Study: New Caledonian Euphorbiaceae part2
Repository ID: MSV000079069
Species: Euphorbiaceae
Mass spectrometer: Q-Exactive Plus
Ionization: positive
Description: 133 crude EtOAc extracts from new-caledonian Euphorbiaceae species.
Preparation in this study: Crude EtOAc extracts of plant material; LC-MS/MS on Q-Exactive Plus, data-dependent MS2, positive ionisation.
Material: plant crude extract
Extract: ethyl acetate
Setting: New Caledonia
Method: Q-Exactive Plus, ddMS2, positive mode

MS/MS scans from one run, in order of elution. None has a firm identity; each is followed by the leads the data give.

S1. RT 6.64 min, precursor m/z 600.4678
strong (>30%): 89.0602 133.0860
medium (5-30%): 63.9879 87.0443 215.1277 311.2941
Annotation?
Fragments with one fitting formula: 133.0860 C6H13O3+, 89.0602 C4H9O2+, 87.0443 C4H7O2+. Commonly read as 133.0860 (polyethylene glycol unit), 89.0602 (polyethylene glycol unit), though other structures fit. No confident formula. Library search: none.

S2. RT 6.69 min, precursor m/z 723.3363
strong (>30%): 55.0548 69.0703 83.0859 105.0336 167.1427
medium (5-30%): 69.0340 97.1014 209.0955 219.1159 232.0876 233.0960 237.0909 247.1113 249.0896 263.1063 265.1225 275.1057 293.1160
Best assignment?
Fragments with one fitting formula: 97.1014 C7H13+, 83.0859 C6H11+, 69.0703 C5H9+, 69.0340 C4H5O+, 55.0548 C4H7+. No confident formula. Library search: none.

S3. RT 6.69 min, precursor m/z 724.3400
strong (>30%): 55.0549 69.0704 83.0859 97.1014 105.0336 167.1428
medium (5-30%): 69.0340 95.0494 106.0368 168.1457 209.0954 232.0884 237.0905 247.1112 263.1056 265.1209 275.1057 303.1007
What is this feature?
Fragments with one fitting formula: 97.1014 C7H13+, 95.0494 C6H7O+, 83.0859 C6H11+, 69.0704 C5H9+, 69.0340 C4H5O+, 55.0549 C4H7+. No confident formula. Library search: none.

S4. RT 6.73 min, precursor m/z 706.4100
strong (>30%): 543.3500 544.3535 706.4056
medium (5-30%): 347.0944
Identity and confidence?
Tentative composition C33H62NaO14+. The selected precursor is its M+1 isotope peak.

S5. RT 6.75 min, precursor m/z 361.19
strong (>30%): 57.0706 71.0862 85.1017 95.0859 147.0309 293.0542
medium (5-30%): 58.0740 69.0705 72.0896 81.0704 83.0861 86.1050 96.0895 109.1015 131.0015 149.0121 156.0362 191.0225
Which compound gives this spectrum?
Fragments with one fitting formula: 109.1015 C8H13+, 95.0859 C7H11+, 85.1017 C6H13+, 83.0861 C6H11+, 81.0704 C6H9+, 71.0862 C5H11+, 69.0705 C5H9+, 57.0706 C4H9+. No confident formula. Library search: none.

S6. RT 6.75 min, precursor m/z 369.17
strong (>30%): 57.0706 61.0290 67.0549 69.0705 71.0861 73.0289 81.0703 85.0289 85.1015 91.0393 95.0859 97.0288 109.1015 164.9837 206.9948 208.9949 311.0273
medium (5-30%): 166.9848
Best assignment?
Fragments with one fitting formula: 109.1015 C8H13+, 97.0288 C5H5O2+, 95.0859 C7H11+, 91.0393 C3H7O3+, 85.1015 C6H13+, 85.0289 C4H5O2+, 81.0703 C6H9+, 73.0289 C3H5O2+, 71.0861 C5H11+, 69.0705 C5H9+, 67.0549 C5H7+, 61.0290 C2H5O2+, 57.0706 C4H9+. No confident formula. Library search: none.

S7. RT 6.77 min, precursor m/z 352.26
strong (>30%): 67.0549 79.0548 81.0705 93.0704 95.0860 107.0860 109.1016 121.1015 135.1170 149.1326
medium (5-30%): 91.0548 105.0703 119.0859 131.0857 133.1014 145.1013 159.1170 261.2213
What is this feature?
Fragments with one fitting formula: 159.1170 C12H15+, 149.1326 C11H17+, 145.1013 C11H13+, 135.1170 C10H15+, 133.1014 C10H13+, 131.0857 C10H11+, 119.0859 C9H11+, 109.1016 C8H13+, 107.0860 C8H11+, 105.0703 C8H9+, 95.0860 C7H11+, 93.0704 C7H9+, 91.0548 C7H7+, 81.0705 C6H9+, 79.0548 C6H7+, 67.0549 C5H7+. Commonly read as 91.0548 (benzyl or tropylium), though other structures fit. No confident formula. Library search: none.

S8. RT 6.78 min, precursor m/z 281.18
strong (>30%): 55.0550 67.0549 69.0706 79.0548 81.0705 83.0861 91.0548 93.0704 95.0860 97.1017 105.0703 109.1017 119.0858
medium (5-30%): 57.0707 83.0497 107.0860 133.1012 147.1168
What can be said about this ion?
Fragments with one fitting formula: 119.0858 C9H11+, 109.1017 C8H13+, 107.0860 C8H11+, 105.0703 C8H9+, 97.1017 C7H13+, 95.0860 C7H11+, 93.0704 C7H9+, 91.0548 C7H7+, 83.0861 C6H11+, 81.0705 C6H9+, 79.0548 C6H7+, 69.0706 C5H9+, 67.0549 C5H7+, 57.0707 C4H9+, 55.0550 C4H7+. Commonly read as 91.0548 (benzyl or tropylium), though other structures fit. No confident formula. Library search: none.

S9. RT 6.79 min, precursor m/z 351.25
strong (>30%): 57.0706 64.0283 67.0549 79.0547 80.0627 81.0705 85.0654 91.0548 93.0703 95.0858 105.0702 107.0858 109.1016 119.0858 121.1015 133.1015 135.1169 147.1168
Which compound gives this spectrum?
Fragments with one fitting formula: 147.1168 C11H15+, 135.1169 C10H15+, 133.1015 C10H13+, 119.0858 C9H11+, 109.1016 C8H13+, 107.0858 C8H11+, 105.0702 C8H9+, 95.0858 C7H11+, 93.0703 C7H9+, 91.0548 C7H7+, 85.0654 C5H9O+, 81.0705 C6H9+, 79.0547 C6H7+, 67.0549 C5H7+, 57.0706 C4H9+. Commonly read as 91.0548 (benzyl or tropylium), though other structures fit. No confident formula. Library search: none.

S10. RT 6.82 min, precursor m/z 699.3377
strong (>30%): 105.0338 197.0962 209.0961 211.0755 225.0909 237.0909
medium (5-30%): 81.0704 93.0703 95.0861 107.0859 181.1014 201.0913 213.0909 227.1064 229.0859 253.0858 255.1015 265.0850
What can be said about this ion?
Fragments with one fitting formula: 107.0859 C8H11+, 95.0861 C7H11+, 93.0703 C7H9+, 81.0704 C6H9+. No confident formula. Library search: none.

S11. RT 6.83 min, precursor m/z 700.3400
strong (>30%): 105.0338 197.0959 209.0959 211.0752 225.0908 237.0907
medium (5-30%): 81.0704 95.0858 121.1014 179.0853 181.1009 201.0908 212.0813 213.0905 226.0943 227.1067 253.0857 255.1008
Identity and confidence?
Fragments with one fitting formula: 95.0858 C7H11+, 81.0704 C6H9+. No confident formula. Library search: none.

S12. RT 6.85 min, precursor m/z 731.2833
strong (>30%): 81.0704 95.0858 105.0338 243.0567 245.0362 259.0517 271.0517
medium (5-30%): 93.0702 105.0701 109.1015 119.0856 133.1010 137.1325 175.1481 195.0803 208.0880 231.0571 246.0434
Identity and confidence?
Fragments with one fitting formula: 137.1325 C10H17+, 133.1010 C10H13+, 119.0856 C9H11+, 109.1015 C8H13+, 105.0701 C8H9+, 95.0858 C7H11+, 93.0702 C7H9+, 81.0704 C6H9+. No confident formula. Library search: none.

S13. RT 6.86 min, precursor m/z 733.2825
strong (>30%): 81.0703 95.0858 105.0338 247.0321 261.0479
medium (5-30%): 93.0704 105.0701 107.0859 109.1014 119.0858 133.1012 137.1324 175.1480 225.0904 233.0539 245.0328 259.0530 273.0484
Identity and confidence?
Fragments with one fitting formula: 137.1324 C10H17+, 133.1012 C10H13+, 119.0858 C9H11+, 109.1014 C8H13+, 107.0859 C8H11+, 105.0701 C8H9+, 95.0858 C7H11+, 93.0704 C7H9+, 81.0703 C6H9+. No confident formula. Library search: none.

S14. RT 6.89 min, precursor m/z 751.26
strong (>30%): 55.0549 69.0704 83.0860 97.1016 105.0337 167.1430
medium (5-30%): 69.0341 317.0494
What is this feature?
Fragments with one fitting formula: 97.1016 C7H13+, 83.0860 C6H11+, 69.0704 C5H9+, 69.0341 C4H5O+, 55.0549 C4H7+. No confident formula. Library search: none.

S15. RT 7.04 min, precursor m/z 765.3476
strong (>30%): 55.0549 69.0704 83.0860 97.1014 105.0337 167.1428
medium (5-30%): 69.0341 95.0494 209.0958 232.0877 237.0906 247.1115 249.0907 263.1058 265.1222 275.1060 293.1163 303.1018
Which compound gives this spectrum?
Fragments with one fitting formula: 97.1014 C7H13+, 95.0494 C6H7O+, 83.0860 C6H11+, 69.0704 C5H9+, 69.0341 C4H5O+, 55.0549 C4H7+. No confident formula. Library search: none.
